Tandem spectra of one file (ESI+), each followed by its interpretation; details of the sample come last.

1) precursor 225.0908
225.0915 [9999][C15H13O2+ (precursor)] 197.0964 [6205][C14H13O+ (CO lost)] 167.0856 [1853][C13H11+ (C2H2O2 lost)] 165.0703 [1742][C13H9+ (C2H4O2 lost)] 182.0727 [1334][C13H10O+•] 198.0994 [1252] 210.0675 [1067][C14H10O2+•] 97.0653 [949] 81.0707 [882] 95.0860 [810] 93.0705 [803][C7H9+ (C8H4O2 lost)] 166.0764 [668] 207.1133 [643] 109.1018 [637] 67.0551 [627][C5H7+ (C10H6O2 lost)] 154.0776 [615] 208.0976 [586] 107.0859 [519] 189.1641 [514] 69.0705 [512] 91.0549 [483][C7H7+ (C8H6O2 lost)] 81.0340 [438][C5H5O+ (C10H8O lost)] 79.0549 [428][C6H7+ (C9H6O2 lost)] 83.0497 [420][C5H7O+ (C10H6O lost)] 105.0704 [416][C8H9+ (C7H4O2 lost)] 161.1080 [391] 97.1016 [388] 181.1226 [373] 147.1174 [367] 165.0553 [364] 119.0859 [364] 95.0498 [353][C6H7O+ (C9H6O lost)] 183.0768 [334] 55.0550 [305][C4H7+ (C11H6O2 lost)]
Interpretation: Best ion formula, uncertain: C15H13O2+. Elutes at 14.2 min.

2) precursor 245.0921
121.0654 [9999][C8H9O+ (C5H4N2O2 lost)] 227.0994 [7540] 159.0917 [5613][C10H11N2+ (C3H2O3 lost)] 199.1032 [4750] 151.0759 [4721][C9H11O2+ (C4H2N2O lost)] 213.0816 [4609] 137.0604 [4057][C8H9O2+ (C5H4N2O lost)] 91.0546 [3433][C7H7+ (C6H6N2O3 lost)] 105.0701 [3067][C8H9+ (C5H4N2O3 lost)] 230.0848 [2886] 97.1017 [2639] 93.0704 [2622][C7H9+ (C6H4N2O3 lost)] 107.0497 [2303][C7H7O+ (C6H6N2O2 lost)] 212.0771 [1367] 126.0553 [1321][C6H8NO2+ (C7H5NO lost)] 185.0716 [1267][C11H9N2O+ (C2H4O2 lost)] 111.0444 [1247][C6H7O2+ (C7H6N2O lost)] 214.0886 [1213] 107.0861 [1180] 81.0340 [1171][C5H5O+ (C8H8N2O2 lost)] 197.0962 [1118] 97.0291 [1069][C5H5O2+ (C8H8N2O lost)] 145.1013 [1045][C11H13+ (C2N2O3 lost)] 184.0778 [1039] 133.0645 [1037][C9H9O+ (C4H4N2O2 lost)] 132.0810 [1009][C9H10N+ (C4H3NO3 lost)] 185.0878 [996] 81.0705 [968][C6H9+ (C7H4N2O3 lost)] 165.0700 [948] 227.1434 [945] 119.0860 [920][C9H11+ (C4H2N2O3 lost)] 200.1071 [919] 85.0288 [889][C4H5O2+ (C9H8N2O lost)] 198.0985 [889] 90.0556 [868][C3H8NO2+ (C10H5NO lost)] 200.0707 [856][C12H10NO2+ (CH3NO lost)]
Interpretation: Likely formula C13H12N2O3 ([M+H]+, ion C13H13N2O3+). A better scan would help confirm this. Elutes at 14.1 min.

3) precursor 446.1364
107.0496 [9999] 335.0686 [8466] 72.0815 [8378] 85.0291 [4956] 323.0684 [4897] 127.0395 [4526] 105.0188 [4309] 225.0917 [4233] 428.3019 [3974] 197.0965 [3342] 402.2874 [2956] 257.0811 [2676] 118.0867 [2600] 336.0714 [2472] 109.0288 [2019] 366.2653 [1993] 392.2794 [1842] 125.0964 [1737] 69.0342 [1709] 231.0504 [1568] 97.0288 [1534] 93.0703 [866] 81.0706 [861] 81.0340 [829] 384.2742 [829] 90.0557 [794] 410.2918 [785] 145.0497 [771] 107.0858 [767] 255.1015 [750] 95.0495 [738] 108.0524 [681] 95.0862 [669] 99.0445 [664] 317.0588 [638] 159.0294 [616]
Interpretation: Small ions: 159.0294 C6H7O5+, 127.0395 C6H7O3+, 125.0964 C8H13O+, 118.0867 C5H12NO2+, 109.0288 C6H5O2+, 107.0858 C8H11+, 107.0496 C7H7O+, 105.0188 C3H5O4+, 99.0445 C5H7O2+, 97.0288 C5H5O2+, 95.0862 C7H11+, 95.0495 C6H7O+, 93.0703 C7H9+, 90.0557 C3H8NO2+, 85.0291 C4H5O2+, 81.0706 C6H9+, 81.0340 C5H5O+, 72.0815 C4H10N+, 69.0342 C4H5O+. No confident formula. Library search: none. Elutes at 14.1 min.

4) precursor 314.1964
177.0551 [9999] 120.0659 [8334][C4H10NO3+ (C12H18O2 lost)] 121.0651 [6078][C8H9O+ (C8H19NO4 lost)] 296.1864 [5024][C16H26NO4+ (H2O lost)] 74.0607 [4914][C3H8NO+] 102.0556 [4716][C4H8NO2+] 145.0288 [4433][C9H5O2+ (C7H23NO3 lost)] 283.0975 [3708] 81.0705 [2917][C6H9+] 269.0807 [2578] 93.0704 [2293][C7H9+] 67.0549 [1891][C5H7+] 255.1017 [1881] 91.0548 [1809][C7H7+] 178.0585 [1687] 95.0860 [1594][C7H11+] 314.1967 [1398][C16H28NO5+ (precursor)] 161.0599 [1302][C10H9O2+ (C6H19NO3 lost)] 105.0705 [879][C8H9+] 56.0502 [821][C3H6N+] 107.0858 [799][C8H11+] 86.0968 [790][C5H12N+] 133.1009 [709][C10H13+ (C6H15NO5 lost)] 297.1898 [707] 109.1012 [638][C8H13+] 223.0747 [628] 79.0549 [586][C6H7+] 83.0862 [563][C6H11+] 279.2307 [543] 95.0498 [536][C6H7O+] 69.0705 [499][C5H9+] 107.0498 [467][C7H7O+] 149.0592 [456] 240.0791 [436] 119.0855 [435][C9H11+ (C7H17NO5 lost)] 146.0321 [433]
Interpretation: Composition C16H28NO5+; not identified further. Elutes at 14.0 min.

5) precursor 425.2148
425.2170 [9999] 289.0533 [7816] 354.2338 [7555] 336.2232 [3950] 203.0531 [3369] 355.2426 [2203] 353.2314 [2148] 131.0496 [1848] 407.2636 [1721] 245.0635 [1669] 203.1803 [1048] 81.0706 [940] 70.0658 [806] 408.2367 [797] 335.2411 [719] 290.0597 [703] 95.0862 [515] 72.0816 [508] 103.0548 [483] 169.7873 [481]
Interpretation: Small ions: 103.0548 C8H7+, 95.0862 C7H11+, 81.0706 C6H9+, 70.0658 C4H8N+. No confident formula. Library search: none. Elutes at 14.4 min.

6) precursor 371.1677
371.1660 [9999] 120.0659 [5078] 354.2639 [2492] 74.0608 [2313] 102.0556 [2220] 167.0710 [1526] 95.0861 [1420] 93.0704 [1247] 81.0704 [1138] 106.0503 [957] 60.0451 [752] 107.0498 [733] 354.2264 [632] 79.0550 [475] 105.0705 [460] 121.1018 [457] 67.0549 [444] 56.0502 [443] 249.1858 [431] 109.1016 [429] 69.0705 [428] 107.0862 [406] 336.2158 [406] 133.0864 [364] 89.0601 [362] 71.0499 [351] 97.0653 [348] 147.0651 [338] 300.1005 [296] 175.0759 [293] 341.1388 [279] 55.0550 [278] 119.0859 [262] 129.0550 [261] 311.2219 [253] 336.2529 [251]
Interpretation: Small ions: 167.0710 C9H11O3+, 133.0864 C6H13O3+, 129.0550 C6H9O3+, 121.1018 C9H13+, 120.0659 C4H10NO3+, 119.0859 C9H11+, 109.1016 C8H13+, 107.0862 C8H11+, 107.0498 C7H7O+, 106.0503 C3H8NO3+, 105.0705 C8H9+, 102.0556 C4H8NO2+, 97.0653 C6H9O+, 95.0861 C7H11+, 93.0704 C7H9+, 89.0601 C4H9O2+, 81.0704 C6H9+, 79.0550 C6H7+, 74.0608 C3H8NO+, 71.0499 C4H7O+, 69.0705 C5H9+, 67.0549 C5H7+. No confident formula. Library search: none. Elutes at 14.1 min.

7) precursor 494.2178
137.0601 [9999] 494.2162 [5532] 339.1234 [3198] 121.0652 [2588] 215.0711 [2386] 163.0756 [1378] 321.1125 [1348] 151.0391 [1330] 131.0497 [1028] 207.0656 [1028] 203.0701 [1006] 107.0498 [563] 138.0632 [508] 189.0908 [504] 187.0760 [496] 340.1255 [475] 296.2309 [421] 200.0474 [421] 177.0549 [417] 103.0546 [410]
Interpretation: Small ions: 121.0652 C8H9O+, 107.0498 C7H7O+. No confident formula. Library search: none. Elutes at 13.9 min.

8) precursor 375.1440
375.1440 [9999][C20H23O7+ (precursor)] 167.0706 [7841][C9H11O3+] 139.0393 [2004][C7H7O3+] 111.0445 [1670][C6H7O2+] 107.0497 [1495][C7H7O+] 151.0390 [1242][C8H7O3+] 159.0446 [944][C10H7O2+] 137.0601 [883][C8H9O2+] 103.0550 [871][C8H7+] 314.2100 [818] 168.0741 [792] 163.0759 [679][C10H11O2+] 79.0547 [633][C6H7+] 181.0497 [627][C9H9O4+ (C11H14O3 lost)] 125.0600 [572][C7H9O2+] 131.0490 [535][C9H7O+] 91.0547 [532][C7H7+] 149.0598 [524][C9H9O2+] 120.0656 [517] 81.0705 [498][C6H9+] 193.0861 [480][C11H13O3+ (C9H10O4 lost)]
Interpretation: Likely formula C20H22O7 ([M+H]+, ion C20H23O7+). Elutes at 14.4 min.

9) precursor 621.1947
107.0496 [9999][C7H7O+] 621.1942 [8896][C31H34NaO12+ (precursor)] 247.0582 [4255][C11H12NaO5+] 108.0532 [820] 291.0846 [653][C13H16NaO6+] 248.0623 [526] 515.1532 [490][C24H28NaO11+ (C7H6O lost)] 418.0530 [473]
Interpretation: Best ion formula, uncertain: C31H34NaO12+. Elutes at 14.3 min.

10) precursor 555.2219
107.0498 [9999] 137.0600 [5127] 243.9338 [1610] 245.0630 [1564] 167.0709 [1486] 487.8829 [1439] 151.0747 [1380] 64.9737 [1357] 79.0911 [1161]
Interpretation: Small ions: 167.0709 C9H11O3+, 107.0498 C7H7O+. No confident formula. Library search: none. Elutes at 14.3 min.

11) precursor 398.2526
398.2515 [9999][C19H37NNaO6+ (precursor)] 195.1020 [2341][C11H15O3+] 380.2411 [2103] 106.0505 [1927][C3H8NO3+] 85.0289 [1249][C4H5O2+] 60.0451 [1203][C2H6NO+] 81.0705 [1131][C6H9+] 154.0625 [1012] 107.0496 [961][C7H7O+] 93.0705 [928][C7H9+] 137.0597 [886][C8H9O2+] 67.0547 [866][C5H7+] 293.2098 [853][C16H30NaO3+ (C3H7NO3 lost)] 109.0290 [832][C6H5O2+] 187.0605 [789][C8H11O5+] 74.0607 [551][C3H8NO+] 127.0394 [535][C6H7O3+] 91.0550 [524][C7H7+] 107.0861 [500][C8H11+] 81.0342 [487][C5H5O+] 69.0342 [481][C4H5O+] 120.0658 [474][C4H10NO3+] 70.0659 [470][C4H8N+] 381.2454 [464] 121.1015 [464][C9H13+] 135.0806 [460][C9H11O+] 125.0964 [457][C8H13O+] 133.1010 [450][C10H13+] 99.0445 [429][C5H7O2+] 167.0711 [425][C9H11O3+] 79.0549 [418][C6H7+] 131.0857 [384][C10H11+] 59.0500 [374][C3H7O+] 119.0856 [366][C9H11+] 163.0762 [363][C10H11O2+] 109.0655 [357][C7H9O+]
Interpretation: Likely formula C19H37NO6 ([M+Na]+, ion C19H37NNaO6+). A better scan would help confirm this. Elutes at 14.0 min.

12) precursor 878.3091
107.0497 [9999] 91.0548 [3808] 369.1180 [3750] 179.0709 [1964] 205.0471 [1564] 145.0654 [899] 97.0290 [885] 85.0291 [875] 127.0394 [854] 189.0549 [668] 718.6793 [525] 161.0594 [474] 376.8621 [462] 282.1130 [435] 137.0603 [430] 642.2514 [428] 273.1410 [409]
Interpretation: Small ions: 127.0394 C6H7O3+, 107.0497 C7H7O+, 97.0290 C5H5O2+, 91.0548 C7H7+, 85.0291 C4H5O2+. Often a marker: 91.0548 (benzyl or tropylium); isomers are possible. No confident formula. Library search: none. Elutes at 14.5 min.

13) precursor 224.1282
224.1284 [9999][C12H18NO3+ (precursor)] 93.0705 [6274][C7H9+ (C5H9NO3 lost)] 165.0549 [4382][C9H9O3+ (C3H9N lost)] 121.0652 [2639][C8H9O+ (C4H9NO2 lost)] 79.0549 [2291][C6H7+ (C6H11NO3 lost)] 91.0548 [1597][C7H7+ (C5H11NO3 lost)] 58.0660 [1559] 81.0706 [1380][C6H9+ (C6H9NO3 lost)] 95.0861 [1156][C7H11+ (C5H7NO3 lost)] 94.0737 [1048] 81.0342 [1010][C5H5O+ (C7H13NO2 lost)] 67.0550 [986][C5H7+ (C7H11NO3 lost)] 107.0858 [948][C8H11+ (C4H7NO3 lost)] 60.0816 [919] 119.0497 [879][C8H7O+ (C4H11NO2 lost)] 121.1016 [862][C9H13+ (C3H5NO3 lost)] 206.1635 [823] 207.1127 [821] 206.0815 [745] 95.0500 [734][C6H7O+ (C6H11NO2 lost)] 69.0705 [657][C5H9+ (C7H9NO3 lost)] 161.1072 [627] 109.1014 [608][C8H13+ (C4H5NO3 lost)] 166.0580 [596] 105.0701 [561][C8H9+ (C4H9NO3 lost)] 189.1027 [558] 123.0807 [548][C8H11O+ (C4H7NO2 lost)] 111.0444 [542][C6H7O2+ (C6H11NO lost)] 108.0892 [541] 122.1049 [537] 151.0756 [526][C9H11O2+ (C3H7NO lost)] 85.0289 [519][C4H5O2+ (C8H13NO lost)] 109.0652 [518][C7H9O+ (C5H9NO2 lost)] 207.1376 [515] 133.1012 [483][C10H13+ (C2H5NO3 lost)] 97.0653 [458][C6H9O+ (C6H9NO2 lost)]
Interpretation: Best ion formula, uncertain: C12H18NO3+. Elutes at 14.0 min.

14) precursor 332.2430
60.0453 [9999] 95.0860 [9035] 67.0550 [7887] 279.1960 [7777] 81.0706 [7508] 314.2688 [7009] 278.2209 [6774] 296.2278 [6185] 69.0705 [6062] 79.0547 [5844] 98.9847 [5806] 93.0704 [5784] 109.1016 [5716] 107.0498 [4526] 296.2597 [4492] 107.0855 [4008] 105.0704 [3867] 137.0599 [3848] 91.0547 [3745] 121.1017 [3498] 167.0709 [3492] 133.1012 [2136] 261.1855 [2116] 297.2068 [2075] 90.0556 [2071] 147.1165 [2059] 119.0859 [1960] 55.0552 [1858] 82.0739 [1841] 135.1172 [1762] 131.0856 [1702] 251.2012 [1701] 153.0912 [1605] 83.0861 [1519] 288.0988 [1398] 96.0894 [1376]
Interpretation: Precursor loses H2O + NH3 to 297.2068. Small ions: 135.1172 C10H15+, 121.1017 C9H13+, 119.0859 C9H11+, 109.1016 C8H13+, 107.0498 C7H7O+, 105.0704 C8H9+, 95.0860 C7H11+, 93.0704 C7H9+, 91.0547 C7H7+, 90.0556 C3H8NO2+, 83.0861 C6H11+, 81.0706 C6H9+, 79.0547 C6H7+, 69.0705 C5H9+. Often a marker: 91.0547 (benzyl or tropylium); isomers are possible. No confident formula. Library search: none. Elutes at 14.3 min.

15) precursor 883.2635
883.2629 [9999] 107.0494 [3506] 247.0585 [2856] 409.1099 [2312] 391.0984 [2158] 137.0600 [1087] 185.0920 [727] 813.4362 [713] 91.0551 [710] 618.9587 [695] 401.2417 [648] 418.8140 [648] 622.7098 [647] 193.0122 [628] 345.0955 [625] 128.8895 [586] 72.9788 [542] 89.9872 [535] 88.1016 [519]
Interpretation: Small ions: 107.0494 C7H7O+, 91.0551 C7H7+. Often a marker: 91.0551 (benzyl or tropylium); isomers are possible. No confident formula. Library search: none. Elutes at 14.1 min.

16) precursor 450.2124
243.1017 [9999][C15H15O3+] 244.1052 [3303] 110.0718 [808] 137.0590 [756] 107.0492 [655][C7H7O+] 167.0693 [637] 95.0861 [538][C7H11+] 225.0919 [508][C15H13O2+] 99.0448 [502][C5H7O2+] 181.0495 [481][C9H9O4+] 70.0662 [469] 211.0736 [438] 294.7482 [420]
Interpretation: Best ion formula, uncertain: C23H32NO8+. Elutes at 14.2 min.

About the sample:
Organism or sample type: Cyrtopodium glutiniferum
Mass spectrometer: Q Exactive Plus
Preparation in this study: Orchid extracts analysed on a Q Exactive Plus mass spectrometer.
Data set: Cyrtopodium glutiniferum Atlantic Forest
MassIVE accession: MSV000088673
